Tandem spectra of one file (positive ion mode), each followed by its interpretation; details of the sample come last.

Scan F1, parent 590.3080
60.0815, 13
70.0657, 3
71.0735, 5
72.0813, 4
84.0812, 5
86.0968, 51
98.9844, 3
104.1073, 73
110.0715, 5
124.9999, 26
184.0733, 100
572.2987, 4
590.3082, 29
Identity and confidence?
Tentative composition C28H49NO10P+. It comes off at 159 s.
Annotated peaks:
590.3082 precursor
572.2987 C28H47NO9P+ (loss of H2O)
184.0733 C5H15NO4P+
124.9999 C2H6O4P+
104.1073 C5H14NO+
86.0968 C5H12N+
84.0812 C5H10N+
60.0815 C3H10N+

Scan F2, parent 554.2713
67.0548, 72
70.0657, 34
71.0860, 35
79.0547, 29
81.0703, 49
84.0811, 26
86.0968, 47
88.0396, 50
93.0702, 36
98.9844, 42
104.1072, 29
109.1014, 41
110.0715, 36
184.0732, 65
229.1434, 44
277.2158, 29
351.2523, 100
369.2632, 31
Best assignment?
Fragments with one fitting formula: 110.0715 C5H8N3+, 109.1014 C8H13+, 104.1072 C5H14NO+, 93.0702 C7H9+, 88.0396 C3H6NO2+, 86.0968 C5H12N+, 84.0811 C5H10N+, 81.0703 C6H9+, 79.0547 C6H7+, 71.0860 C5H11+, 70.0657 C4H8N+, 67.0548 C5H7+. Often a marker: 110.0715 (histidine immonium), 104.1072 (choline), 84.0811 (lysine or pipecolate immonium); isomers are possible. Formula candidates: C29H41NNaO8+, score 0.08. It comes off at 165 s.

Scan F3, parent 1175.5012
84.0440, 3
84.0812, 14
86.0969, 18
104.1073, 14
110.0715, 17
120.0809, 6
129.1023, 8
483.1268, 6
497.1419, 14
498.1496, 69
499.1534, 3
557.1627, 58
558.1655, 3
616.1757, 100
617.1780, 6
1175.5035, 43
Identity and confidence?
Fragments with one fitting formula: 120.0809 C8H10N+, 110.0715 C5H8N3+, 104.1073 C5H14NO+, 86.0969 C5H12N+, 84.0812 C5H10N+. Often a marker: 110.0715 (histidine immonium); isomers are possible. It comes off at 165 s.

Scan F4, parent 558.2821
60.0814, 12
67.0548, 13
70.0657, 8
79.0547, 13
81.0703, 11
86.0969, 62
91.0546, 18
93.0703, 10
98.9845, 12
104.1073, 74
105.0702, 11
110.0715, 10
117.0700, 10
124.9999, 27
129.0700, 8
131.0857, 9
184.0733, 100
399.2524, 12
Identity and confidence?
Fragments with one fitting formula: 131.0857 C10H11+, 129.0700 C10H9+, 117.0700 C9H9+, 110.0715 C5H8N3+, 105.0702 C8H9+, 104.1073 C5H14NO+, 93.0703 C7H9+, 91.0546 C7H7+, 86.0969 C5H12N+, 81.0703 C6H9+, 79.0547 C6H7+, 70.0657 C4H8N+, 67.0548 C5H7+, 60.0814 C3H10N+. Often a marker: 104.1073 (choline), 91.0546 (benzyl or tropylium); isomers are possible. It comes off at 157 s.

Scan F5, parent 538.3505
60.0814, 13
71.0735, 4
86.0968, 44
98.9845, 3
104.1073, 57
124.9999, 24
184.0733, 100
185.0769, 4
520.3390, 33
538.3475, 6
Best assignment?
Probably LPC 18:1;O, C26H52NO8P, as [M+H]+. It comes off at 163 s.
Annotated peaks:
538.3475 precursor
520.3390 C26H51NO7P+ (loss of H2O)
184.0733 C5H15NO4P+
124.9999 C2H6O4P+
104.1073 C5H14NO+
86.0968 C5H12N+
60.0814 C3H10N+

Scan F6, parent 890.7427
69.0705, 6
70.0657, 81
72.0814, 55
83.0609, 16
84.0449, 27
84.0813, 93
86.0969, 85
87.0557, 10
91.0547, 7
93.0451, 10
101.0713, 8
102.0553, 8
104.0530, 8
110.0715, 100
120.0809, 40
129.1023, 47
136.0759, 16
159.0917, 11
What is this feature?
Fragments with one fitting formula: 159.0917 C10H11N2+, 120.0809 C8H10N+, 110.0715 C5H8N3+, 102.0553 C4H8NO2+, 101.0713 C4H9N2O+, 93.0451 C5H5N2+, 91.0547 C7H7+, 87.0557 C3H7N2O+, 86.0969 C5H12N+, 84.0813 C5H10N+, 84.0449 C4H6NO+, 83.0609 C4H7N2+, 72.0814 C4H10N+, 70.0657 C4H8N+, 69.0705 C5H9+. Often a marker: 120.0809 (phenylalanine immonium), 110.0715 (histidine immonium), 84.0813 (lysine or pipecolate immonium); isomers are possible. It comes off at 157 s.

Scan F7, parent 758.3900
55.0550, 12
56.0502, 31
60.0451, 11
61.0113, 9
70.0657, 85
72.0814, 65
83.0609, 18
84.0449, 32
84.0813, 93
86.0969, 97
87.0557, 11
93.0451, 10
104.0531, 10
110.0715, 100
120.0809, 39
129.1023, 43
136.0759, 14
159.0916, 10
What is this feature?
Fragments with one fitting formula: 159.0916 C10H11N2+, 120.0809 C8H10N+, 110.0715 C5H8N3+, 93.0451 C5H5N2+, 87.0557 C3H7N2O+, 86.0969 C5H12N+, 84.0813 C5H10N+, 84.0449 C4H6NO+, 83.0609 C4H7N2+, 72.0814 C4H10N+, 70.0657 C4H8N+, 60.0451 C2H6NO+, 56.0502 C3H6N+, 55.0550 C4H7+. Often a marker: 120.0809 (phenylalanine immonium), 110.0715 (histidine immonium), 84.0813 (lysine or pipecolate immonium); isomers are possible. Formula candidates: C32H60N3O17+, score 0.12. It comes off at 156 s.

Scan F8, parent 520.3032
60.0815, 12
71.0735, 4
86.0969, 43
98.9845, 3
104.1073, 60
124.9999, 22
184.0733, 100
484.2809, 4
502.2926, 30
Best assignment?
Tentatively the lipid LPC 17:3;O (C25H46NO8P, [M+H]+). It comes off at 156 s.
Annotated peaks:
502.2926 C25H45NO7P+ (loss of H2O)
184.0733 C5H15NO4P+
124.9999 C2H6O4P+
104.1073 C5H14NO+
86.0969 C5H12N+
60.0815 C3H10N+

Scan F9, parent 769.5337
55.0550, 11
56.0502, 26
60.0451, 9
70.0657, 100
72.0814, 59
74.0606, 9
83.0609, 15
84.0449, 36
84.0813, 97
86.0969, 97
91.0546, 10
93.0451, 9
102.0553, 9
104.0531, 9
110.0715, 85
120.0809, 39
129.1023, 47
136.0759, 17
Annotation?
Fragments with one fitting formula: 120.0809 C8H10N+, 110.0715 C5H8N3+, 102.0553 C4H8NO2+, 93.0451 C5H5N2+, 91.0546 C7H7+, 86.0969 C5H12N+, 84.0813 C5H10N+, 84.0449 C4H6NO+, 83.0609 C4H7N2+, 74.0606 C3H8NO+, 72.0814 C4H10N+, 70.0657 C4H8N+, 60.0451 C2H6NO+, 56.0502 C3H6N+, 55.0550 C4H7+. Often a marker: 120.0809 (phenylalanine immonium), 110.0715 (histidine immonium), 84.0813 (lysine or pipecolate immonium); isomers are possible. It comes off at 155 s.

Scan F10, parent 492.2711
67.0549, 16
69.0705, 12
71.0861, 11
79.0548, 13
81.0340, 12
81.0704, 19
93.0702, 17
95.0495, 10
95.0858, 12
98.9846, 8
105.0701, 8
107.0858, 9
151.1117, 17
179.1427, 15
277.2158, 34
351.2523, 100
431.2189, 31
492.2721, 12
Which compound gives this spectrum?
Tentative composition C23H43NO8P+. Likely class: Glycerophospholipids. It comes off at 161 s.
Annotated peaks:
492.2721 precursor
431.2189 C21H36O7P+ (loss of C2H7NO)
351.2523 C21H35O4+ (loss of C2H8NO4P)
277.2158 C18H29O2+
179.1427 C12H19O+
151.1117 C10H15O+
107.0858 C8H11+
105.0701 C8H9+
98.9846 H4O4P+
95.0858 C7H11+
95.0495 C6H7O+
93.0702 C7H9+
81.0704 C6H9+
81.0340 C5H5O+
79.0548 C6H7+
71.0861 C5H11+
69.0705 C5H9+
67.0549 C5H7+

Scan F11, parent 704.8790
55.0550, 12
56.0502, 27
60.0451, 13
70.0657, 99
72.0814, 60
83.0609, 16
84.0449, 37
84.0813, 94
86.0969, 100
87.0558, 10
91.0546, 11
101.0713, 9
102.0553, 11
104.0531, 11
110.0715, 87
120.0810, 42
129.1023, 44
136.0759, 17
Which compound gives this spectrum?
Fragments with one fitting formula: 120.0810 C8H10N+, 110.0715 C5H8N3+, 102.0553 C4H8NO2+, 101.0713 C4H9N2O+, 91.0546 C7H7+, 87.0558 C3H7N2O+, 86.0969 C5H12N+, 84.0813 C5H10N+, 84.0449 C4H6NO+, 83.0609 C4H7N2+, 72.0814 C4H10N+, 70.0657 C4H8N+, 60.0451 C2H6NO+, 56.0502 C3H6N+, 55.0550 C4H7+. Often a marker: 120.0810 (phenylalanine immonium), 110.0715 (histidine immonium), 84.0813 (lysine or pipecolate immonium); isomers are possible. It comes off at 157 s.

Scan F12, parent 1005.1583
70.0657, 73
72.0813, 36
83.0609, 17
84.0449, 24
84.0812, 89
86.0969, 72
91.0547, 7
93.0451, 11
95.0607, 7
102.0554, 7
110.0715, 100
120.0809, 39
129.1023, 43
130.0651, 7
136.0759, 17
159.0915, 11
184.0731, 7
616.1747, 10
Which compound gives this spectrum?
Fragments with one fitting formula: 159.0915 C10H11N2+, 130.0651 C9H8N+, 120.0809 C8H10N+, 110.0715 C5H8N3+, 102.0554 C4H8NO2+, 95.0607 C5H7N2+, 93.0451 C5H5N2+, 91.0547 C7H7+, 86.0969 C5H12N+, 84.0812 C5H10N+, 84.0449 C4H6NO+, 83.0609 C4H7N2+, 72.0813 C4H10N+, 70.0657 C4H8N+. Often a marker: 120.0809 (phenylalanine immonium), 110.0715 (histidine immonium), 84.0812 (lysine or pipecolate immonium); isomers are possible. It comes off at 162 s.

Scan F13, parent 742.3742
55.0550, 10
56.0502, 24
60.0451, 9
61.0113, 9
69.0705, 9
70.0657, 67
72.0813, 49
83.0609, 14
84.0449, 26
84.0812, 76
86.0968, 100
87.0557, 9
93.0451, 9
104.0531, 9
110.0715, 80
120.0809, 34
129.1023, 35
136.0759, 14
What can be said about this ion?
Fragments with one fitting formula: 120.0809 C8H10N+, 110.0715 C5H8N3+, 93.0451 C5H5N2+, 87.0557 C3H7N2O+, 86.0968 C5H12N+, 84.0812 C5H10N+, 84.0449 C4H6NO+, 83.0609 C4H7N2+, 72.0813 C4H10N+, 70.0657 C4H8N+, 69.0705 C5H9+, 60.0451 C2H6NO+, 56.0502 C3H6N+, 55.0550 C4H7+. Often a marker: 120.0809 (phenylalanine immonium), 110.0715 (histidine immonium), 84.0812 (lysine or pipecolate immonium); isomers are possible. Formula candidates: C35H56N3O14+, score 0.11. It comes off at 154 s.

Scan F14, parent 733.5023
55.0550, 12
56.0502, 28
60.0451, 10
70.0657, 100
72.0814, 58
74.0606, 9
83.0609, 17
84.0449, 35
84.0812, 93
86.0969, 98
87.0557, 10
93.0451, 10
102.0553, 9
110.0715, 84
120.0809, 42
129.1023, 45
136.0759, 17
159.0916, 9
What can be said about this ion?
Fragments with one fitting formula: 159.0916 C10H11N2+, 120.0809 C8H10N+, 110.0715 C5H8N3+, 102.0553 C4H8NO2+, 93.0451 C5H5N2+, 87.0557 C3H7N2O+, 86.0969 C5H12N+, 84.0812 C5H10N+, 84.0449 C4H6NO+, 83.0609 C4H7N2+, 74.0606 C3H8NO+, 72.0814 C4H10N+, 70.0657 C4H8N+, 60.0451 C2H6NO+, 56.0502 C3H6N+, 55.0550 C4H7+. Often a marker: 120.0809 (phenylalanine immonium), 110.0715 (histidine immonium), 84.0812 (lysine or pipecolate immonium); isomers are possible. It comes off at 155 s.

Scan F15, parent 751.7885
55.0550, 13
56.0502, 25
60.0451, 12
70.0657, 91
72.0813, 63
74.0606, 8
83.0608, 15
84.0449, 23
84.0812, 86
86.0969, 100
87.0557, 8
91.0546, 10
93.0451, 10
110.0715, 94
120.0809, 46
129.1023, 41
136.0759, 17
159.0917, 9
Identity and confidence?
Fragments with one fitting formula: 159.0917 C10H11N2+, 120.0809 C8H10N+, 110.0715 C5H8N3+, 93.0451 C5H5N2+, 91.0546 C7H7+, 87.0557 C3H7N2O+, 86.0969 C5H12N+, 84.0812 C5H10N+, 84.0449 C4H6NO+, 83.0608 C4H7N2+, 74.0606 C3H8NO+, 72.0813 C4H10N+, 70.0657 C4H8N+, 60.0451 C2H6NO+, 56.0502 C3H6N+, 55.0550 C4H7+. Often a marker: 120.0809 (phenylalanine immonium), 110.0715 (histidine immonium), 84.0812 (lysine or pipecolate immonium); isomers are possible. It comes off at 164 s.

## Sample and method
Source: Golden Syrian hamster
Acquired on: Q Exactive Plus
Preparation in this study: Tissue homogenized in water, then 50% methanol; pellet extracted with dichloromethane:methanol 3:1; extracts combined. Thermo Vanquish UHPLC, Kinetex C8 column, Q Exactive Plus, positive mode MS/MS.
Health: infected with Leishmania donovani
Treatment: antibiotics
Material: spleen
Method: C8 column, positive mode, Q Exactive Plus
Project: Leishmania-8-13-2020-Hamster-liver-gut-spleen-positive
